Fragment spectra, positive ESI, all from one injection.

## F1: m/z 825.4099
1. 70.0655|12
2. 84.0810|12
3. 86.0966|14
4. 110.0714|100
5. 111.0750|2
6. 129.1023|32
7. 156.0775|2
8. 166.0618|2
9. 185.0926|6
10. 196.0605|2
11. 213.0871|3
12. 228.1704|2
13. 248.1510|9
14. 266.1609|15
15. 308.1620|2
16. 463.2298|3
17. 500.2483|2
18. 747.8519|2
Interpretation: Fragments with one fitting formula: 129.1023 C6H13N2O+, 110.0714 C5H8N3+, 86.0966 C5H12N+, 84.0810 C5H10N+, 70.0655 C4H8N+. tR 0.4 min.

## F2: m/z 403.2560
1. 70.0654|26 C4H8N+
2. 72.0812|18 C4H10N+
3. 74.0604|17 C3H8NO+
4. 84.0445|8 C4H6NO+
5. 84.0810|29 C5H10N+
6. 86.0966|100 C5H12N+
7. 101.1077|4
8. 116.0707|8 C5H10NO2+
9. 129.1022|36 C6H13N2O+
10. 130.0866|27 C6H12NO2+
11. 147.1131|27 C6H15N2O2+
12. 157.0970|4 C7H13N2O2+
13. 185.0919|4
14. 211.1442|8 C11H19N2O2+
15. 239.1389|3
16. 260.1968|10 C12H26N3O3+
17. 385.2474|14
18. 403.2569|43 precursor
Interpretation: Likely formula C18H34N4O6 ([M+H]+, ion C18H35N4O6+). Class: Polypeptides. tR 0.8 min.

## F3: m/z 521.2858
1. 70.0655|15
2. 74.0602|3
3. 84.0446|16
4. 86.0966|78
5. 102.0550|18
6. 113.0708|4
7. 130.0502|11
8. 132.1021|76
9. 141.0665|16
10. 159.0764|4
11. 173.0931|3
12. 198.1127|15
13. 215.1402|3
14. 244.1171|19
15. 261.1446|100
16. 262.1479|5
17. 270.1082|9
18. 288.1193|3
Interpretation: Possibly a dimer of the ion at 261.1446. Candidate ion formulas, none certain: C27H41N2O8+ (89% of fragment height). Fragments with one fitting formula: 132.1021 C6H14NO2+, 130.0502 C5H8NO3+, 102.0550 C4H8NO2+, 86.0966 C5H12N+, 84.0446 C4H6NO+, 70.0655 C4H8N+. tR 1.1 min.

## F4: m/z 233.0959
1. 72.0811|40 C4H10N+
2. 84.0810|33 C5H10N+
3. 84.9599|63
4. 85.0287|15 C4H5O2+
5. 86.0966|25 C5H12N+
6. 112.0396|33 C5H6NO2+
7. 113.0421|30 C6H9S+
8. 130.0501|29 C5H8NO3+
9. 130.0686|100 C6H12NS+
10. 130.0861|54 C6H12NO2+
11. 158.9279|32
12. 176.9390|27
13. 186.9688|14
14. 188.0744|70 C8H14NO2S+ (loss of CH3NO)
15. 204.9337|38
16. 210.9504|25
17. 216.0694|54 C9H14NO3S+ (loss of NH3)
18. 233.0952|47 precursor
Interpretation: Best ion formula, uncertain: C9H17N2O3S+. Class: Carboxylic acids and derivatives. tR 1.2 min.

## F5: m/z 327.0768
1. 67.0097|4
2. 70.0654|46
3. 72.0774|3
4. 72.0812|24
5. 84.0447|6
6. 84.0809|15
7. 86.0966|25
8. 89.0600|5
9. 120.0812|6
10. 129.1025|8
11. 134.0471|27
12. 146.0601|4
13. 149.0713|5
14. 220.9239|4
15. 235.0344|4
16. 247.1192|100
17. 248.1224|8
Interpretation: Candidate ion formulas, none certain: C12H15N4O5S+ (86% of fragment height). Precursor loses SO3 to 247.1192. Fragments with one fitting formula: 129.1025 C6H13N2O+, 120.0812 C8H10N+, 89.0600 C4H9O2+, 86.0966 C5H12N+, 84.0809 C5H10N+, 84.0447 C4H6NO+, 72.0812 C4H10N+, 70.0654 C4H8N+. tR 1.5 min.

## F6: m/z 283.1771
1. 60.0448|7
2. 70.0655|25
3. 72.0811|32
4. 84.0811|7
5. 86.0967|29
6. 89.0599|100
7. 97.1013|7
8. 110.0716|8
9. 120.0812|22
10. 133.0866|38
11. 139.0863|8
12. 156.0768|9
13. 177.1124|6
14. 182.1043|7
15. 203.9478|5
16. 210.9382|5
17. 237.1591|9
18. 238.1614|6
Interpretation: Candidate ion formulas, none certain: C13H23N4O3+ (83% of fragment height). Fragments with one fitting formula: 156.0768 C6H10N3O2+, 133.0866 C6H13O3+, 120.0812 C8H10N+, 97.1013 C7H13+, 89.0599 C4H9O2+, 86.0967 C5H12N+, 84.0811 C5H10N+, 72.0811 C4H10N+, 70.0655 C4H8N+, 60.0448 C2H6NO+. tR 1.8 min.

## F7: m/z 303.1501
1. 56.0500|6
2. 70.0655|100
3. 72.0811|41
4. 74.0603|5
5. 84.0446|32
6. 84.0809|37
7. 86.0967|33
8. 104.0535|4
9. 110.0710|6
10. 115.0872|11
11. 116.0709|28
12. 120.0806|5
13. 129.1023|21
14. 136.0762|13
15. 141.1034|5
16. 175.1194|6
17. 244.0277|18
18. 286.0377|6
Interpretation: Fragments with one fitting formula: 136.0762 C8H10NO+, 129.1023 C6H13N2O+, 120.0806 C8H10N+, 116.0709 C5H10NO2+, 115.0872 C5H11N2O+, 110.0710 C5H8N3+, 86.0967 C5H12N+, 84.0809 C5H10N+, 84.0446 C4H6NO+, 74.0603 C3H8NO+, 72.0811 C4H10N+, 70.0655 C4H8N+, 56.0500 C3H6N+. tR 1.9 min.

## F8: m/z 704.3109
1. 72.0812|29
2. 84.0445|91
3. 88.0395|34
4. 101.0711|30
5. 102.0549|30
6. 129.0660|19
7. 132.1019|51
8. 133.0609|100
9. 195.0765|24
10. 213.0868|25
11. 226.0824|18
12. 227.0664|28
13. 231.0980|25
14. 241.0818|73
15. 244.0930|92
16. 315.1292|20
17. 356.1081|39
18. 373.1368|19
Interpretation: Fragments with one fitting formula: 132.1019 C6H14NO2+, 129.0660 C5H9N2O2+, 102.0549 C4H8NO2+, 101.0711 C4H9N2O+, 88.0395 C3H6NO2+, 84.0445 C4H6NO+, 72.0812 C4H10N+. tR 2.0 min.

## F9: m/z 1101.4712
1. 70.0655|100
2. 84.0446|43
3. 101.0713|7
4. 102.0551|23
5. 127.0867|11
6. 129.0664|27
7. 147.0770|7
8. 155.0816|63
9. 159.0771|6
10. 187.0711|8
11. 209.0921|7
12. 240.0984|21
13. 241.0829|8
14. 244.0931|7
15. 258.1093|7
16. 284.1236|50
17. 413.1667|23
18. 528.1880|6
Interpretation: Fragments with one fitting formula: 155.0816 C7H11N2O2+, 147.0770 C5H11N2O3+, 129.0664 C5H9N2O2+, 127.0867 C6H11N2O+, 102.0551 C4H8NO2+, 101.0713 C4H9N2O+, 84.0446 C4H6NO+, 70.0655 C4H8N+. tR 2.0 min.

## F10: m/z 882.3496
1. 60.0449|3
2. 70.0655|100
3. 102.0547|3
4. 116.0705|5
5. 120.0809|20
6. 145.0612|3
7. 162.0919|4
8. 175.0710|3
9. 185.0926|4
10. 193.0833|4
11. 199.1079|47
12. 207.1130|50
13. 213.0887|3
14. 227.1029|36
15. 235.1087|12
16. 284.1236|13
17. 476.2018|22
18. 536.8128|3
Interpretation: Fragments with one fitting formula: 120.0809 C8H10N+, 70.0655 C4H8N+. tR 2.3 min.

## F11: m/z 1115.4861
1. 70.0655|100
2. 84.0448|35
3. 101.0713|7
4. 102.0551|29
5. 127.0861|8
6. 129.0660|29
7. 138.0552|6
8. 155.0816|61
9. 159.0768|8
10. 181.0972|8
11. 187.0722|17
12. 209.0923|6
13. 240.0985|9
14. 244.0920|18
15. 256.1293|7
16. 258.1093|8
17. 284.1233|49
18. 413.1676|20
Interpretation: Fragments with one fitting formula: 159.0768 C6H11N2O3+, 155.0816 C7H11N2O2+, 138.0552 C7H8NO2+, 129.0660 C5H9N2O2+, 102.0551 C4H8NO2+, 101.0713 C4H9N2O+, 84.0448 C4H6NO+, 70.0655 C4H8N+. tR 2.5 min.

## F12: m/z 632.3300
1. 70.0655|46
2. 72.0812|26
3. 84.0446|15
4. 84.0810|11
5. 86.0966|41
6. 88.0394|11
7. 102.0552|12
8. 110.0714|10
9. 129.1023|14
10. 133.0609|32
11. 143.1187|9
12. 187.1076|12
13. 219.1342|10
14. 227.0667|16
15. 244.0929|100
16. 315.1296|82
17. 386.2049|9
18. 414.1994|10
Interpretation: Fragments with one fitting formula: 143.1187 C7H15N2O+, 129.1023 C6H13N2O+, 110.0714 C5H8N3+, 102.0552 C4H8NO2+, 88.0394 C3H6NO2+, 86.0966 C5H12N+, 84.0810 C5H10N+, 84.0446 C4H6NO+, 72.0812 C4H10N+, 70.0655 C4H8N+. tR 2.6 min.

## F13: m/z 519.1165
1. 70.0655|100 C4H8N+
2. 72.0812|30 C4H10N+
3. 74.0604|18 C3H8NO+
4. 84.0446|26 C4H6NO+
5. 84.0810|22 C5H10N+
6. 86.0966|78 C5H12N+
7. 87.0554|6 C3H7N2O+
8. 102.0550|8 C4H8NO2+
9. 110.0714|17 C5H8N3+
10. 120.0809|24 C8H10N+
11. 127.0868|6 C6H11N2O+
12. 129.1023|24 C6H13N2O+
13. 136.0756|15 C8H10NO+
14. 143.1178|7 C7H15N2O+
15. 159.0771|4
16. 197.0921|9 C9H13N2O3+
17. 304.0713|8
18. 475.1254|16 C19H24N4NaO7S+ (loss of CO2)
Interpretation: Best ion formula, uncertain: C20H24N4NaO9S+. This ion alone may not settle the call. tR 2.7 min.

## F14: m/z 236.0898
1. 70.0655|8 C4H8N+
2. 72.0812|7 C4H10N+
3. 84.0809|9 C5H10N+
4. 86.0966|19 C5H12N+
5. 92.0891|2
6. 94.0374|2
7. 98.0595|2 C5H8NO+
8. 120.0813|4 C8H10N+
9. 129.1020|14
10. 136.0371|23 C5H7NNaO2+
11. 170.9767|2
12. 213.9224|7
13. 236.0897|100 precursor
Interpretation: Likely formula C10H15NO4 ([M+Na]+, ion C10H15NNaO4+). This ion alone may not settle the call. tR 2.7 min.

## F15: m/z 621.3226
1. 70.0655|57 C4H8N+
2. 72.0811|20 C4H10N+
3. 84.0446|11 C4H6NO+
4. 84.0811|15 C5H10N+
5. 86.0966|39 C5H12N+
6. 129.1023|14 C6H13N2O+
7. 136.0757|10 C8H10NO+
8. 276.1672|14 C10H22N5O4+
9. 322.1737|60
10. 389.2530|22
11. 393.2119|19
12. 435.2581|32
13. 437.2013|15
14. 504.2813|10
15. 506.2957|58
16. 507.3000|11
17. 550.2842|12 C24H41N5NaO8+ (loss of C3H5NO)
18. 621.3229|100 precursor
Interpretation: Likely formula C27H46N6O9 ([M+Na]+, ion C27H46N6NaO9+). Class: Polypeptides. tR 3.0 min.
